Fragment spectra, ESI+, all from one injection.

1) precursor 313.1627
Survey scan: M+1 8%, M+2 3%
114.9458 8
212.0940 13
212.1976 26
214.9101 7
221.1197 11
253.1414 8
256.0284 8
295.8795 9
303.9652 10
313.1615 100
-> Losses from the precursor: C2H4O2 to 253.1414. tR 540 s. Collision energy 15.

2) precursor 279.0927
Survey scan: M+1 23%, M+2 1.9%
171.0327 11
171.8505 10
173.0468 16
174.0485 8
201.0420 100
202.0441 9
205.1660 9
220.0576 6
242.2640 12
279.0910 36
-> Ion formula C18H16OP+; adduct and structure open. Some main peaks are unassigned, so the spectrum may be mixed. tR 542 s. Collision energy 15.

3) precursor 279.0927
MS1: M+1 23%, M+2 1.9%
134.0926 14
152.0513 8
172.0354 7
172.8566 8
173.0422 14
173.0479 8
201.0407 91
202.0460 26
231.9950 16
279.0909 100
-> Ion formula C18H16OP+; adduct and structure open. Some main peaks are unassigned, so the spectrum may be mixed. tR 543 s. Collision energy 15.

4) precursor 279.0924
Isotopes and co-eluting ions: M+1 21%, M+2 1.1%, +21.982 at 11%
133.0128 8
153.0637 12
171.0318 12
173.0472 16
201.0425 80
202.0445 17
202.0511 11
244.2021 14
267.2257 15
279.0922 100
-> Ion formula C18H16OP+; adduct and structure open. Some main peaks are unassigned, so the spectrum may be mixed. tR 543 s. Collision energy 15.

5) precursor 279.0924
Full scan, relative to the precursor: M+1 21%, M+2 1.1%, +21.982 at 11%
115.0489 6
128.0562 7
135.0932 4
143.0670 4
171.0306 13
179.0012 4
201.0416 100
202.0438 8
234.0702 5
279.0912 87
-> Likely Triphenylphosphine oxide, O=P(c1ccccc1)(c1ccccc1)c1ccccc1 (C18H15OP, [M+H]+). Some main peaks are unassigned, so the spectrum may be mixed. tR 544 s. Collision energy 15.

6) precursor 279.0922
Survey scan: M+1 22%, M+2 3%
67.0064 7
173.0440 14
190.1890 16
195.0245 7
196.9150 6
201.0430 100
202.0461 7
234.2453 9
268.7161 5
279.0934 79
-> Ion formula C18H16OP+; adduct and structure open. Some main peaks are unassigned, so the spectrum may be mixed. tR 544 s. Collision energy 15.

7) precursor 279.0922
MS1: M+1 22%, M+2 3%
70.0943 4
78.0359 5
122.9907 5
152.0578 7
173.0466 20
183.0316 10
194.9154 4
201.0437 100 C12H10OP+ (C6H6 lost)
202.0444 9
279.0934 80 C18H16OP+ precursor
-> C18H16OP+; most likely C18H15OP as [M+H]+. No structure assigned. A better scan would help confirm this. (p = 0.93). tR 544 s. Collision energy 15.
Structure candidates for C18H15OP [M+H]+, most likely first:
10% Triphenylphosphine oxide, O=P(c1ccccc1)(c1ccccc1)c1ccccc1
90% something else

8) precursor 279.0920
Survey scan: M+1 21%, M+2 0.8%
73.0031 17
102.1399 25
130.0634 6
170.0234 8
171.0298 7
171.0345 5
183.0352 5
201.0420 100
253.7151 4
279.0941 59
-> Tentative composition C18H16OP+. Some main peaks are unassigned, so the spectrum may be mixed. tR 545 s. Collision energy 15.

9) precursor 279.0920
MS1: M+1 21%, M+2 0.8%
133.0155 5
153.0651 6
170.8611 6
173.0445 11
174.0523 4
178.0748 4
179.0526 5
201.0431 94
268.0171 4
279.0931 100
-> [M+H]+ of C18H15OP; best candidate, uncertain: Triphenylphosphine oxide, O=P(c1ccccc1)(c1ccccc1)c1ccccc1. Some main peaks are unassigned, so the spectrum may be mixed. tR 545 s. Collision energy 15.

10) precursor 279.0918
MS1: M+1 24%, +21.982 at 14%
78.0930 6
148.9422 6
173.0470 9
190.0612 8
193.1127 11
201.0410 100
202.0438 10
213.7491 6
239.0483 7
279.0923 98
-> Tentative composition C18H16OP+. Some main peaks are unassigned, so the spectrum may be mixed. tR 546 s. Collision energy 15.

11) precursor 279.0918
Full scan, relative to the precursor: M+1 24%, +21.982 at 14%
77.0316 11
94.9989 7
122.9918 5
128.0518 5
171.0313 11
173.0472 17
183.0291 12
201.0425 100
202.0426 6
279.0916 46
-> [M+H]+ of C18H15OP; best candidate, uncertain: Triphenylphosphine oxide, O=P(c1ccccc1)(c1ccccc1)c1ccccc1. Some main peaks are unassigned, so the spectrum may be mixed. tR 546 s. Collision energy 15.

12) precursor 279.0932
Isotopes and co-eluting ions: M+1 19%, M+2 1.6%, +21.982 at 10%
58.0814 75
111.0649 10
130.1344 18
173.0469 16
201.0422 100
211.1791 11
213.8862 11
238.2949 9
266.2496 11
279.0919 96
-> Tentative composition C18H16OP+. Some main peaks are unassigned, so the spectrum may be mixed. tR 547 s. Collision energy 15.

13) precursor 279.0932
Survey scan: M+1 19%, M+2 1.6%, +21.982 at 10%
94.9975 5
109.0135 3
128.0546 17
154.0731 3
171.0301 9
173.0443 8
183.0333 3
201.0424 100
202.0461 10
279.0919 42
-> Likely Triphenylphosphine oxide, O=P(c1ccccc1)(c1ccccc1)c1ccccc1 (C18H15OP, [M+H]+). Some main peaks are unassigned, so the spectrum may be mixed. tR 547 s. Collision energy 15.

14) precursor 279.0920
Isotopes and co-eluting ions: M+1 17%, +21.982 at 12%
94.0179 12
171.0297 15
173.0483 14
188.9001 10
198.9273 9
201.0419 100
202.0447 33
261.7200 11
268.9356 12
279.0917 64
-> Ion formula C18H16OP+; adduct and structure open. Some main peaks are unassigned, so the spectrum may be mixed. tR 548 s. Collision energy 15.

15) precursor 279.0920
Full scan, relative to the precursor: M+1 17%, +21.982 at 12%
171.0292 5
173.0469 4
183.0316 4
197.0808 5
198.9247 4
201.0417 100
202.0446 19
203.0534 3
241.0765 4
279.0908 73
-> Likely Triphenylphosphine oxide, O=P(c1ccccc1)(c1ccccc1)c1ccccc1 (C18H15OP, [M+H]+). Some main peaks are unassigned, so the spectrum may be mixed. tR 548 s. Collision energy 15.

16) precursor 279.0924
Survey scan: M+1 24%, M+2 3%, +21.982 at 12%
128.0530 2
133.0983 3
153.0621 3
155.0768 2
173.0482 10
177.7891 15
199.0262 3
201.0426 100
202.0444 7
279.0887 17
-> Likely Triphenylphosphine oxide, O=P(c1ccccc1)(c1ccccc1)c1ccccc1 (C18H15OP, [M+H]+). Some main peaks are unassigned, so the spectrum may be mixed. tR 549 s. Collision energy 15.

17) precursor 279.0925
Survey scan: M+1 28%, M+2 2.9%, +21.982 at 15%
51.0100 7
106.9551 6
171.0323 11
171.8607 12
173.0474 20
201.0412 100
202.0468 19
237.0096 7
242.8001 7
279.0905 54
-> Ion formula C18H16OP+; adduct and structure open. Some main peaks are unassigned, so the spectrum may be mixed. tR 550 s. Collision energy 15.

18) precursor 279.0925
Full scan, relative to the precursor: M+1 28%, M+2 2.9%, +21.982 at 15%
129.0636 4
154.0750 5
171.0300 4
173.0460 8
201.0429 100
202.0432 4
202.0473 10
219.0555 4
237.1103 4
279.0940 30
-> Ion formula C18H16OP+; adduct and structure open. A better scan would help confirm this. Some main peaks are unassigned, so the spectrum may be mixed. tR 550 s. Collision energy 15.

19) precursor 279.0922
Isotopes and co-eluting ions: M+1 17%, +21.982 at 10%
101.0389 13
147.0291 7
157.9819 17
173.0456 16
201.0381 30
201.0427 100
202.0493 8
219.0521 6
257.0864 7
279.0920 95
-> Ion formula C18H16OP+; adduct and structure open. Some main peaks are unassigned, so the spectrum may be mixed. tR 550 s. Collision energy 15.

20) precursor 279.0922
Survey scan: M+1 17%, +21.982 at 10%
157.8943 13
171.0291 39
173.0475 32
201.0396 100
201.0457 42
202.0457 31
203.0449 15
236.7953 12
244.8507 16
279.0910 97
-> Ion formula C18H16OP+; adduct and structure open. Some main peaks are unassigned, so the spectrum may be mixed. tR 551 s. Collision energy 15.

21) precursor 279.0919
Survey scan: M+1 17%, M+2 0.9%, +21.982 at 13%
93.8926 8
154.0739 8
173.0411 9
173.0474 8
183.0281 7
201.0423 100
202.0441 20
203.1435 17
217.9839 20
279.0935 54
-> Tentative composition C18H16OP+. Some main peaks are unassigned, so the spectrum may be mixed. tR 551 s. Collision energy 15.

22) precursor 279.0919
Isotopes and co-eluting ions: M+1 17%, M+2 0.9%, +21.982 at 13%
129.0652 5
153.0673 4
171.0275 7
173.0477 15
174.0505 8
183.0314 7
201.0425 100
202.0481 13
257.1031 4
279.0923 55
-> Likely Triphenylphosphine oxide, O=P(c1ccccc1)(c1ccccc1)c1ccccc1 (C18H15OP, [M+H]+). Some main peaks are unassigned, so the spectrum may be mixed. tR 552 s. Collision energy 15.

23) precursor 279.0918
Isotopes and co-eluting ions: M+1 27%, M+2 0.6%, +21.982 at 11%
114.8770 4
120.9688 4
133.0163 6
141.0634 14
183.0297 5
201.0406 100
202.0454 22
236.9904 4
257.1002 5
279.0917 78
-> C18H16OP+; most likely C18H15OP as [M+H]+. No structure assigned. Some main peaks are unassigned, so the spectrum may be mixed. tR 552 s. Collision energy 15.

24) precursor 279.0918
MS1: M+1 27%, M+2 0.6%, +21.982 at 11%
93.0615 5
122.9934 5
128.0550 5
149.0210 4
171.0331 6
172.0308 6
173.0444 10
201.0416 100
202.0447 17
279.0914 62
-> Likely Triphenylphosphine oxide, O=P(c1ccccc1)(c1ccccc1)c1ccccc1 (C18H15OP, [M+H]+). Some main peaks are unassigned, so the spectrum may be mixed. tR 553 s. Collision energy 15.

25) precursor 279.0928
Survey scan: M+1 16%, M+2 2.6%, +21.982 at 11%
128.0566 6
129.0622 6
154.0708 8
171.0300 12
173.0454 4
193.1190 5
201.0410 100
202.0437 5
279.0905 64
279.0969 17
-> Ion formula C18H16OP+; adduct and structure open. A better scan would help confirm this. Some main peaks are unassigned, so the spectrum may be mixed. tR 555 s. Collision energy 15.

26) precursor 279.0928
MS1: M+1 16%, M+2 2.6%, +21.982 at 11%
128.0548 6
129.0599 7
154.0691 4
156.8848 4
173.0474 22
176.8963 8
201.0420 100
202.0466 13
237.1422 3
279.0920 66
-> Likely Triphenylphosphine oxide, O=P(c1ccccc1)(c1ccccc1)c1ccccc1 (C18H15OP, [M+H]+). Some main peaks are unassigned, so the spectrum may be mixed. tR 555 s. Collision energy 15.

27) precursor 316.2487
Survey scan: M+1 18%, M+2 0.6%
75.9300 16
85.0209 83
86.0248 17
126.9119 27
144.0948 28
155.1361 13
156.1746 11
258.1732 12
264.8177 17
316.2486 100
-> No confident match or formula. tR 556 s. Collision energy 15.

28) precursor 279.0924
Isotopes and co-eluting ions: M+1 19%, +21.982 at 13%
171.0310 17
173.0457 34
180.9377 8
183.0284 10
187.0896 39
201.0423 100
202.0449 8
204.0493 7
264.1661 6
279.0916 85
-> Ion formula C18H16OP+; adduct and structure open. Some main peaks are unassigned, so the spectrum may be mixed. tR 556 s. Collision energy 15.

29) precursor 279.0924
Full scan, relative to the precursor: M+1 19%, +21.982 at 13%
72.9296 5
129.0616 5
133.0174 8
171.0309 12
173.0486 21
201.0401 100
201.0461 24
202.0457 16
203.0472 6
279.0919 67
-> Likely Triphenylphosphine oxide, O=P(c1ccccc1)(c1ccccc1)c1ccccc1 (C18H15OP, [M+H]+). Some main peaks are unassigned, so the spectrum may be mixed. tR 557 s. Collision energy 15.

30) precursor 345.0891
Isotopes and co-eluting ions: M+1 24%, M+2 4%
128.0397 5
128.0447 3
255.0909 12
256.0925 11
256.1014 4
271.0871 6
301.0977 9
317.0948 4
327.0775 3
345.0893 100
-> Candidate ion formulas, none certain: C17H17N2O4S+ 0.61. The first would be C17H16N2O4S as [M+H]+. Assuming C17H17N2O4S+: fragment formulas: 327.0775 C17H15N2O3S+, 317.0948 C16H17N2O3S+, 301.0977 C16H17N2O2S+, 271.0871 C15H15N2OS+. Losses from the precursor: H2O to 327.0775, CO to 317.0948, CO2 to 301.0977, C2H2O3 to 271.0871. tR 568 s. Collision energy 15.

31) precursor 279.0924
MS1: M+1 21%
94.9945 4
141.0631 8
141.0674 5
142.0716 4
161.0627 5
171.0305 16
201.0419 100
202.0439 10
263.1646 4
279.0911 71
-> Likely Triphenylphosphine oxide, O=P(c1ccccc1)(c1ccccc1)c1ccccc1 (C18H15OP, [M+H]+). Some main peaks are unassigned, so the spectrum may be mixed. tR 569 s. Collision energy 15.

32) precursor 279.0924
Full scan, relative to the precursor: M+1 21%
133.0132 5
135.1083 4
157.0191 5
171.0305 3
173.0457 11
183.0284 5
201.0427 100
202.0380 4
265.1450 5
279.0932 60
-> Ion formula C18H16OP+; adduct and structure open. A better scan would help confirm this. Some main peaks are unassigned, so the spectrum may be mixed. tR 570 s. Collision energy 15.

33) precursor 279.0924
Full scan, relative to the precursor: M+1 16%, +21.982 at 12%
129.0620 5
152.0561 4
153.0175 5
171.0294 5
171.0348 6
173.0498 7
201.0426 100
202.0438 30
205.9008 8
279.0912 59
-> Likely Triphenylphosphine oxide, O=P(c1ccccc1)(c1ccccc1)c1ccccc1 (C18H15OP, [M+H]+). Some main peaks are unassigned, so the spectrum may be mixed. tR 571 s. Collision energy 15.

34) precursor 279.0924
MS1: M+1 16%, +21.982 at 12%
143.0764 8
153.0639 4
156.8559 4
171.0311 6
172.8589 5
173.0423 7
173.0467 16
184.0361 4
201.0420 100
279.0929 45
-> [M+H]+ of C18H15OP; best candidate, uncertain: Triphenylphosphine oxide, O=P(c1ccccc1)(c1ccccc1)c1ccccc1. Some main peaks are unassigned, so the spectrum may be mixed. tR 572 s. Collision energy 15.

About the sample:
Acquired on: Waters SYNAPT G2-S
